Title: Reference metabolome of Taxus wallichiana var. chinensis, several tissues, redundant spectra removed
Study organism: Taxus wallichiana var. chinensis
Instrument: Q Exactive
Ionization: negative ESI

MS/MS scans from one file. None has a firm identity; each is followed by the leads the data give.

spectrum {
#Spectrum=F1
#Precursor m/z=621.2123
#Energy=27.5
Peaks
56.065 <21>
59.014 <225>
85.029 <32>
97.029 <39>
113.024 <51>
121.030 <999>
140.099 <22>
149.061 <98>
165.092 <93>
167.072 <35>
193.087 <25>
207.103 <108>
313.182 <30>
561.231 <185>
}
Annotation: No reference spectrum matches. No formula scored well. Low-mass fragments fit 113.024 C5H5O3-, 59.014 C2H3O2-.

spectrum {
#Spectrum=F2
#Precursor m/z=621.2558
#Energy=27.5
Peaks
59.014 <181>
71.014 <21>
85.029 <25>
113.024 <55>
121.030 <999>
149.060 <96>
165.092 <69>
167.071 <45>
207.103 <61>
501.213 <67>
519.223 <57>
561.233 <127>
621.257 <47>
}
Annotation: Ion formula probably C31H41O13-. Likely class: Prenol lipids. (p = 0.90).
Annotated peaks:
- m/z 621.257 precursor
- m/z 519.223 C27H35O10- (loss of C4H6O3)
- m/z 501.213 C27H33O9- (loss of C4H8O4)
- m/z 207.103 C12H15O3-
- m/z 167.071 C9H11O3-
- m/z 165.092 C10H13O2-
- m/z 149.060 C9H9O2-
- m/z 121.030 C7H5O2-
- m/z 113.024 C5H5O3-
- m/z 59.014 C2H3O2-

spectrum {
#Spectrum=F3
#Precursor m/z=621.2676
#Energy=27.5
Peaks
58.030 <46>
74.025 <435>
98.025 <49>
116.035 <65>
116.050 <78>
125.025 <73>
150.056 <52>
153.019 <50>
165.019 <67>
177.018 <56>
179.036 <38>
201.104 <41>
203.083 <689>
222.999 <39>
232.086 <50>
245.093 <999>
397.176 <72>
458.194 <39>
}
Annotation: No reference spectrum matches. No formula scored well. Low-mass fragments fit 165.019 C8H5O4-, 125.025 C6H5O3-, 116.050 C8H6N-, 116.035 C4H6NO3-, 74.025 C2H4NO2-.

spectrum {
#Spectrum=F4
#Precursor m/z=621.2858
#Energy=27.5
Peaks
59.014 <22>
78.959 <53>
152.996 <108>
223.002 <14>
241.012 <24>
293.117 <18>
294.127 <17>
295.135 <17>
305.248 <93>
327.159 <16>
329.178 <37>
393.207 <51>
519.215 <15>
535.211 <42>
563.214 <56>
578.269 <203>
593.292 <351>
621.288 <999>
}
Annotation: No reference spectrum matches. No formula scored well. Mass differences fit CO to 593.292. Low-mass fragments fit 59.014 C2H3O2-.

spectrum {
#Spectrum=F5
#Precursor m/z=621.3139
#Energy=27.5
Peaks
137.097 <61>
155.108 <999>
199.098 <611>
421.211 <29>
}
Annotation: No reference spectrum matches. Tentative formulas, best first: C29H49O14- (93% of fragment height); C30H45N4O10- (100% of fragment height). If C29H49O14-: fragment formulas: 199.098 C10H15O4-, 155.108 C9H15O2-, 137.097 C9H13O-.

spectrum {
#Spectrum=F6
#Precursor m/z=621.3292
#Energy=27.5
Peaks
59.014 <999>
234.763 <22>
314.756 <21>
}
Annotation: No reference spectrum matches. Tentative formulas, best first: C33H49O11- (59% of fragment height). Low-mass fragments fit 59.014 C2H3O2-.

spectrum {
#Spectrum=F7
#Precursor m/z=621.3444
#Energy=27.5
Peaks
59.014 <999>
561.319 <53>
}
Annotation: Ion formula probably C38H45N4O4-. (p = 0.76).
Annotated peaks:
- m/z 59.014 C2H3O2-

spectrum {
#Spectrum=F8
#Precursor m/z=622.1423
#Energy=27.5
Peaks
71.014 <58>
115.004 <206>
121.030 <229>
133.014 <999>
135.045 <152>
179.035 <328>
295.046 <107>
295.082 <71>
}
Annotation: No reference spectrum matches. Tentative formulas, best first: C27H28NO16- (100% of fragment height). If right, neutral C27H29NO16, [M-H]-. If C27H28NO16-: assigned ions: 295.082 C14H15O7-, 295.046 C13H11O8-, 179.035 C9H7O4-, 135.045 C8H7O2-, 133.014 C4H5O5-, 121.030 C7H5O2-, 115.004 C4H3O4-, 71.014 C3H3O2-.

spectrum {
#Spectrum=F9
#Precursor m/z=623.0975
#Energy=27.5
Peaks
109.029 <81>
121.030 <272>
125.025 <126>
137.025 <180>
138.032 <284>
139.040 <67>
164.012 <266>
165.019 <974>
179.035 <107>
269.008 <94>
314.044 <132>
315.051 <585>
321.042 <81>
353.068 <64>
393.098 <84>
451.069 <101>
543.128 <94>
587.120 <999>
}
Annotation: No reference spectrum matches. No formula scored well. Mass differences fit HCl to 587.120. Low-mass fragments fit 139.040 C7H7O3-, 125.025 C6H5O3-, 109.029 C6H5O2-.

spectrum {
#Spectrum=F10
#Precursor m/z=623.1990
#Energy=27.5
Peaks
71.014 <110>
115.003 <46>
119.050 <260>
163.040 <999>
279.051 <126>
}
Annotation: Likely formula C29H36O15 ([M-H]-, ion C29H35O15-). (p = 0.82).
Annotated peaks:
- m/z 279.051 C13H11O7-
- m/z 163.040 C9H7O3-
- m/z 119.050 C8H7O-
- m/z 115.003 C4H3O4-
- m/z 71.014 C3H3O2-

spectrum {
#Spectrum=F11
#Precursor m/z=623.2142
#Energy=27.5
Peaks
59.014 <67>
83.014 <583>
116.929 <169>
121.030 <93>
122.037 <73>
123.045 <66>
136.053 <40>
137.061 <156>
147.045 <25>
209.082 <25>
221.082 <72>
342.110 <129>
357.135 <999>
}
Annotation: Likely formula C33H36O12 ([M-H]-, ion C33H35O12-). (p = 0.81).
Annotated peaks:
- m/z 357.135 C20H21O6-
- m/z 342.110 C19H18O6-•
- m/z 221.082 C12H13O4-
- m/z 137.061 C8H9O2-
- m/z 123.045 C7H7O2-
- m/z 121.030 C7H5O2-
- m/z 83.014 C4H3O2-
- m/z 59.014 C2H3O2-

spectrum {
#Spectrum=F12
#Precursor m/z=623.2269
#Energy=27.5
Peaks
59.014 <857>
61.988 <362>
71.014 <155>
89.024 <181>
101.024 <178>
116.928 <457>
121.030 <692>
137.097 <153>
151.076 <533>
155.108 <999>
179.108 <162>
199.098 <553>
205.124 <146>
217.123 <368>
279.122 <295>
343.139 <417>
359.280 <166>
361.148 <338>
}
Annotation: Ion formula probably C31H40ClO11-. (p = 0.84).
Annotated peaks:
- m/z 217.123 C14H17O2-
- m/z 205.124 C13H17O2-
- m/z 199.098 C10H15O4-
- m/z 179.108 C11H15O2-
- m/z 155.108 C9H15O2-
- m/z 151.076 C9H11O2-
- m/z 137.097 C9H13O-
- m/z 121.030 C7H5O2-
- m/z 101.024 C4H5O3-
- m/z 89.024 C3H5O3-
- m/z 71.014 C3H3O2-
- m/z 59.014 C2H3O2-

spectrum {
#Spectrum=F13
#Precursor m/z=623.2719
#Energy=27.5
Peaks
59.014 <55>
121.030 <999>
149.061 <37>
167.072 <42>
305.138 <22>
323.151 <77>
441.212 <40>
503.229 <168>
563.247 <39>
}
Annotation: Likely formula C29H40O11 ([M+CH3COO]-, ion C31H43O13-). Likely class: Prenol lipids. (p = 0.85).
Annotated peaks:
- m/z 503.229 C27H35O9- (loss of C4H8O4)
- m/z 323.151 C17H23O6-
- m/z 167.072 C9H11O3-
- m/z 121.030 C7H5O2-
- m/z 59.014 C2H3O2-

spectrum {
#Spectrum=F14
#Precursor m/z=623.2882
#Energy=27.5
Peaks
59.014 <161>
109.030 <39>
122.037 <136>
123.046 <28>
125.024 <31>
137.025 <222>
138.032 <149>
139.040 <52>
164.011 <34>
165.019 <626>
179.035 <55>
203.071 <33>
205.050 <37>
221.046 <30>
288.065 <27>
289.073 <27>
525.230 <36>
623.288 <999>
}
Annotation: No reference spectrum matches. No formula scored well. Low-mass fragments fit 139.040 C7H7O3-, 109.030 C6H5O2-, 59.014 C2H3O2-.

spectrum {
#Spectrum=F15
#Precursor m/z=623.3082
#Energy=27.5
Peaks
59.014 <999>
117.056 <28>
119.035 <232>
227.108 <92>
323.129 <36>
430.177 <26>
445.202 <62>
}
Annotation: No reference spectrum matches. Tentative formulas, best first: C33H43N4O8- (84% of fragment height). Low-mass fragments fit 119.035 C4H7O4-, 59.014 C2H3O2-.

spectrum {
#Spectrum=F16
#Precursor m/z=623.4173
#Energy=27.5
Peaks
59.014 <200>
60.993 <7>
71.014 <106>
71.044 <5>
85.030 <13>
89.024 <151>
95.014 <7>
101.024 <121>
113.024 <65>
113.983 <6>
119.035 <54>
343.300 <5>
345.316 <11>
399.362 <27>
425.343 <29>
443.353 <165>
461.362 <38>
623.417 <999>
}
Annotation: Likely formula C35H60O9 ([M-H]-, ion C35H59O9-). (p = 0.90).
Annotated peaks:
- m/z 623.417 precursor
- m/z 443.353 C29H47O3- (loss of C6H12O6)
- m/z 425.343 C29H45O2- (loss of C6H14O7)
- m/z 399.362 C28H47O-
- m/z 345.316 C24H41O-
- m/z 119.035 C4H7O4-
- m/z 113.024 C5H5O3-
- m/z 101.024 C4H5O3-
- m/z 89.024 C3H5O3-
- m/z 85.030 C4H5O2-
- m/z 71.014 C3H3O2-
- m/z 59.014 C2H3O2-

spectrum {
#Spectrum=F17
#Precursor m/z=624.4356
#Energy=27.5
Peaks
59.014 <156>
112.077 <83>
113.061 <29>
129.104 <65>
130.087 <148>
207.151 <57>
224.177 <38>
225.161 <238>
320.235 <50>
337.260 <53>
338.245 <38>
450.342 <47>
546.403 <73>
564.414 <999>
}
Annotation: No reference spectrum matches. Tentative formulas, best first: C32H58N5O7- (100% of fragment height). Mass differences fit C2H4O2 to 564.414. Low-mass fragments fit 130.087 C6H12NO2-, 129.104 C6H13N2O-, 112.077 C6H10NO-, 59.014 C2H3O2-.

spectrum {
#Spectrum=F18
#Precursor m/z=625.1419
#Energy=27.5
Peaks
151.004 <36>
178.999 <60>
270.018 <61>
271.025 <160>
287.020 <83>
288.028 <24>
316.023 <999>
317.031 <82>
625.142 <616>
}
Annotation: Tentatively myricetin 3-O-[beta-glucosyl-(1->2)-rhamnoside], CC1OC(Oc2c(-c3cc(O)c(O)c(O)c3)oc3cc(O)cc(O)c3c2=O)C(OC2OC(CO)C(O)C(O)C2O)C(O)C1O or a related isomer (C27H30O17, [M-H]-). Likely class: Flavonoids. (p = 0.53).
Possible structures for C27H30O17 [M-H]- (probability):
- myricetin 3-O-[beta-glucosyl-(1->2)-rhamnoside], CC1OC(Oc2c(-c3cc(O)c(O)c(O)c3)oc3cc(O)cc(O)c3c2=O)C(OC2OC(CO)C(O)C(O)C2O)C(O)C1O: 0.23
- myricetin-3-rutinoside, CC1OC(OCC2OC(Oc3c(-c4cc(O)c(O)c(O)c4)oc4cc(O)cc(O)c4c3=O)C(O)C(O)C2O)C(O)C(O)C1O: 0.13
- CC1OC(Oc2c(-c3cc(O)c(O)c(O)c3)oc3cc(O)cc(O)c3c2=O)C(O)C(OC2OC(CO)C(O)C(O)C2O)C1O: 0.05
- other: 0.59
Annotated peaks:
- m/z 625.142 precursor
- m/z 317.031 C15H9O8-
- m/z 316.023 C15H8O8-•

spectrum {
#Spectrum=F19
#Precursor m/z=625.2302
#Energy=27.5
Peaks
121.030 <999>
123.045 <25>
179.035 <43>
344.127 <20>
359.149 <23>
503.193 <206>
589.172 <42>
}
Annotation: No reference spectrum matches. Tentative formulas, best first: C33H37O12- (86% of fragment height); C34H33N4O8- (90% of fragment height). If right, neutral C33H38O12, [M-H]-. If C33H37O12-: fragment formulas: 503.193 C26H31O10-, 179.035 C9H7O4-, 121.030 C7H5O2-.

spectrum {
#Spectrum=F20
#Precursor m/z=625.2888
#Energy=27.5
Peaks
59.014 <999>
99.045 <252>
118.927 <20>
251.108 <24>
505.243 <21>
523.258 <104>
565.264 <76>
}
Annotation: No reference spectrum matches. No formula scored well. Low-mass fragments fit 99.045 C5H7O2-, 59.014 C2H3O2-.

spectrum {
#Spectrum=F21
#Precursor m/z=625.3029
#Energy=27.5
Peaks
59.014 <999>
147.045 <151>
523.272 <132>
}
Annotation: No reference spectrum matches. Tentative formulas, best first: C35H45O10- (73% of fragment height); C36H41N4O6- (78% of fragment height). Low-mass fragments fit 59.014 C2H3O2-.

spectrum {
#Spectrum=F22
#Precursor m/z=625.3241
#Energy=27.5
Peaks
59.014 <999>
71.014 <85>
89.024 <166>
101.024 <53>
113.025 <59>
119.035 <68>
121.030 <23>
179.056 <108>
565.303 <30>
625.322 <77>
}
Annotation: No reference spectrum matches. Tentative formulas, best first: C32H49O12- (85% of fragment height); C33H45N4O8- (88% of fragment height). If C32H49O12-: fragment formulas: 179.056 C6H11O6-, 119.035 C4H7O4-, 113.025 C5H5O3-, 101.024 C4H5O3-, 89.024 C3H5O3-, 71.014 C3H3O2-, 59.014 C2H3O2-.

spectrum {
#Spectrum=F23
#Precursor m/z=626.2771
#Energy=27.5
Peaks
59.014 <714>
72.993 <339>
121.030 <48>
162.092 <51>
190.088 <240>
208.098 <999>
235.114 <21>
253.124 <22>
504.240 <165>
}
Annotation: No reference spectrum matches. Tentative formulas, best first: C37H40NO8- (87% of fragment height). If right, neutral C37H41NO8, [M-H]-. If C37H40NO8-: main product ions: 504.240 C30H34NO6-, 208.098 C11H14NO3-, 190.088 C11H12NO2-, 162.092 C10H12NO-, 121.030 C7H5O2-, 72.993 C2HO3-, 59.014 C2H3O2-.

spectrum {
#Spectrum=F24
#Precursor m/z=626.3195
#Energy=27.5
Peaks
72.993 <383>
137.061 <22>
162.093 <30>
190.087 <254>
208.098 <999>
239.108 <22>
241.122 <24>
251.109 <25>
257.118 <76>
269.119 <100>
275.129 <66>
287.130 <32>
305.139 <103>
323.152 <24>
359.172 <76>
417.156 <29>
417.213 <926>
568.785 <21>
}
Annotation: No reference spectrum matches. Tentative formulas, best first: C31H48NO12- (86% of fragment height). Low-mass fragments fit 72.993 C2HO3-.

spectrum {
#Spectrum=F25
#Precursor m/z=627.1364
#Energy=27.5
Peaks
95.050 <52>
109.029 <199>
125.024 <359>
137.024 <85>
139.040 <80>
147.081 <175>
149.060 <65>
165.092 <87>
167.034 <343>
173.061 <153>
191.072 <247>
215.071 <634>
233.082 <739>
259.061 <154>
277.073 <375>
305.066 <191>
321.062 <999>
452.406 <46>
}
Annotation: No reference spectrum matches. Tentative formulas, best first: C30H27O15- (86% of fragment height). If right, neutral C30H28O15, [M-H]-. If C30H27O15-: assigned ions: 321.062 C15H13O8-, 305.066 C15H13O7-, 277.073 C14H13O6-, 259.061 C14H11O5-, 233.082 C13H13O4-, 215.071 C13H11O3-, 191.072 C11H11O3-, 173.061 C11H9O2-, 167.034 C8H7O4-, 165.092 C10H13O2-, 149.060 C9H9O2-, 147.081 C10H11O-, 139.040 C7H7O3-, 137.024 C7H5O3-, 125.024 C6H5O3-, 109.029 C6H5O2-, 95.050 C6H7O-.
